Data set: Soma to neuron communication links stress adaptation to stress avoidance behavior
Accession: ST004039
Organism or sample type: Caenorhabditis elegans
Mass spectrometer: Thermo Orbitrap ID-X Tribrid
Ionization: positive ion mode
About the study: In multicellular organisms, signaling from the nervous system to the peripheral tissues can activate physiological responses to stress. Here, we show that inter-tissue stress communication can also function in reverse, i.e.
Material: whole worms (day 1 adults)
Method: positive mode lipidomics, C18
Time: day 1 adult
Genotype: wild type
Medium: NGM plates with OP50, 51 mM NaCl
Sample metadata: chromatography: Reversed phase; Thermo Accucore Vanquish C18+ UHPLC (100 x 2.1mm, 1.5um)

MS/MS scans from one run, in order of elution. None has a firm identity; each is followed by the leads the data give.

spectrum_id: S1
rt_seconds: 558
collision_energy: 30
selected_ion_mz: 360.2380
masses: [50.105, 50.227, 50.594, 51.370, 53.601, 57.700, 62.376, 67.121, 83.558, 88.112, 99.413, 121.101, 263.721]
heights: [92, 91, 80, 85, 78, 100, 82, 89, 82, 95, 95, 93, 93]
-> Tentative composition C18H34NO6+. This ion alone may not settle the call. Much of the strong signal is not assigned to this ion.

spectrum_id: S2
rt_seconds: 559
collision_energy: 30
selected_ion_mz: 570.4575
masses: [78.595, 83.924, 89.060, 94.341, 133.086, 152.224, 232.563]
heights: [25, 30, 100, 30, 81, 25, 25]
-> C29H64NO9+; most likely C29H60O9 as [M+NH4]+. No structure assigned. (p = 0.71).
Peaks: m/z 133.086 C6H13O3+; m/z 89.060 C4H9O2+

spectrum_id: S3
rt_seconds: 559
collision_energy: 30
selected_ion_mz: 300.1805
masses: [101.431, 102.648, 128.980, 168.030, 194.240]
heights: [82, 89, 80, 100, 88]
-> The ion is C15H26NO5+. This ion alone may not settle the call. Much of the strong signal is not assigned to this ion.

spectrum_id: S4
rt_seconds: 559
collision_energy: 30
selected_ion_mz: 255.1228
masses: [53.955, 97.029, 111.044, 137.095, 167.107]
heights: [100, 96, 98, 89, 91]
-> Tentative composition C13H19O5+. This ion alone may not settle the call. (p = 0.79) The spectrum may be mixed.
Peaks: m/z 167.107 C10H15O2+; m/z 137.095 C9H13O+; m/z 111.044 C6H7O2+; m/z 97.029 C5H5O2+

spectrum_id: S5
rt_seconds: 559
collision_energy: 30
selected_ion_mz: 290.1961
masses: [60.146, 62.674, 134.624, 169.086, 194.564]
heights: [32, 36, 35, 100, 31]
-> Tentative composition C14H28NO5+. A better scan would help confirm this. Much of the strong signal is not assigned to this ion. The spectrum may be mixed.

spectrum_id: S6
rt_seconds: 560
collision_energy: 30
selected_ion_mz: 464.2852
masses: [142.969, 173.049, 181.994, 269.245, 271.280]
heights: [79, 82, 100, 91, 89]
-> Tentative composition C22H42NO9+. This ion alone may not settle the call. The spectrum may be mixed.

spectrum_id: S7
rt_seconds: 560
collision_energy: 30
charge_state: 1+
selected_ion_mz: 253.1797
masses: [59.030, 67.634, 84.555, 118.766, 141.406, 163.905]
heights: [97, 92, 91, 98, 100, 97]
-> The ion is C15H25O3+. A better scan would help confirm this. Much of the strong signal is not assigned to this ion.

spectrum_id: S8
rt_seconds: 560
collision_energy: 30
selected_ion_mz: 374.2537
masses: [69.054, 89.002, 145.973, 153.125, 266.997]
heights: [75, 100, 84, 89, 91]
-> Tentative composition C19H36NO6+. A better scan would help confirm this. The spectrum may be mixed.

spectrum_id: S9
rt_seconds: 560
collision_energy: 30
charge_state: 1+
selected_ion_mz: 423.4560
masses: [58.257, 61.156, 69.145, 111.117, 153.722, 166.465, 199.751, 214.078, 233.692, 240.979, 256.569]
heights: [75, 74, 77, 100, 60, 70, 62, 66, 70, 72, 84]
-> Tentative composition C29H59O+. This ion alone may not settle the call. Much of the strong signal is not assigned to this ion.

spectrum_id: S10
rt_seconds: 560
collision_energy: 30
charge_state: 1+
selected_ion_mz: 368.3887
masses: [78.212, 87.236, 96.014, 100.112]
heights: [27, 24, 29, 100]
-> Tentative composition C24H50NO+. A better scan would help confirm this. (p = 0.86).
Peaks: m/z 100.112 C6H14N+

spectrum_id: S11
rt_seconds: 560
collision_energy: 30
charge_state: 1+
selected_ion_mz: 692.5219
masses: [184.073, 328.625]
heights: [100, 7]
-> Likely the lipid PC 29:0 (C37H74NO8P, [M+H]+). A better scan would help confirm this. (p = 0.73).
Peaks: m/z 184.073 C5H15NO4P+

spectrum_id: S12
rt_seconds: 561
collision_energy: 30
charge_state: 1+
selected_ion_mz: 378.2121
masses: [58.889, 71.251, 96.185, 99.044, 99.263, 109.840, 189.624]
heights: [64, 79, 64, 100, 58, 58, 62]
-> Tentative composition C17H32NO8+. A better scan would help confirm this. Much of the strong signal is not assigned to this ion.

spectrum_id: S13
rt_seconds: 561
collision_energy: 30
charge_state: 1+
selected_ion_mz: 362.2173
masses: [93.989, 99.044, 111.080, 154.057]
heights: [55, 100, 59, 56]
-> Tentative composition C17H32NO7+. A better scan would help confirm this. (p = 0.70).
Peaks: m/z 111.080 C7H11O+; m/z 99.044 C5H7O2+
Ranked candidates for C17H28O7 [M+NH4]+: [6-oxo-6-(2-prop-2-enoyloxyethoxy)hexyl] 6-hydroxyhexanoate, C=CC(=O)OCCOC(=O)CCCCCOC(=O)CCCCCO 0.28; not listed 0.72

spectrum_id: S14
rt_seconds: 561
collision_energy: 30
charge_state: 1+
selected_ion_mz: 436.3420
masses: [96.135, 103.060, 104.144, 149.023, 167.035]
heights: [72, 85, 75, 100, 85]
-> Tentative composition C26H46NO4+. Much of the strong signal is not assigned to this ion.

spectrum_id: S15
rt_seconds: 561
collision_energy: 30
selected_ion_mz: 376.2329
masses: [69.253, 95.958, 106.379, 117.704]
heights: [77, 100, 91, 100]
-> Tentative composition C18H34NO7+. A better scan would help confirm this. Much of the strong signal is not assigned to this ion. The spectrum may be mixed.

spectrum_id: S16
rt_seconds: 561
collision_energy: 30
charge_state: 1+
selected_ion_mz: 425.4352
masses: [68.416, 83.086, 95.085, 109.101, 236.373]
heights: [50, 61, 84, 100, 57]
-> The ion is C28H57O2+. (p = 1.00).
Peaks: m/z 109.101 C8H13+; m/z 95.085 C7H11+; m/z 83.086 C6H11+
Ranked candidates for C28H56O2 [M+H]+: octacosanoate, CCCCCCCCCCCCCCCCCCCCCCCCCCCC(=O)O 0.25; octacos-10-ene-1,12-diol, CCCCCCCCCCCCCCCCC(O)C=CCCCCCCCCCO 0.08; 16-hydroxy-26-methylheptacosan-2-one, CC(=O)CCCCCCCCCCCCCC(O)CCCCCCCCCC(C)C 0.05; 28-Hydroxy-7-octacosanone, CCCCCCC(=O)CCCCCCCCCCCCCCCCCCCCCO 0.03; not listed 0.59

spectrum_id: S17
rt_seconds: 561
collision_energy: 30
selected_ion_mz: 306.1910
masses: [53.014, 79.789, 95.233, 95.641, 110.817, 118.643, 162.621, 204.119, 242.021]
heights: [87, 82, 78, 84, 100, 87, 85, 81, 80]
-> Tentative composition C14H28NO6+. A better scan would help confirm this. Much of the strong signal is not assigned to this ion.

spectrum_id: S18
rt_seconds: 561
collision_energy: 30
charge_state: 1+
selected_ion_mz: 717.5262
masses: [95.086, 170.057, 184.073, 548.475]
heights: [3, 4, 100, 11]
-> The ion is C39H75NO8P+. The selected precursor is its M+1 isotope peak. (p = 0.93)

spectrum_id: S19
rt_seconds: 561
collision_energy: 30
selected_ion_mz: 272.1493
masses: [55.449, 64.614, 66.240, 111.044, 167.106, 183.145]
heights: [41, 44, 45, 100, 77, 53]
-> Tentative composition C13H22NO5+. A better scan would help confirm this.
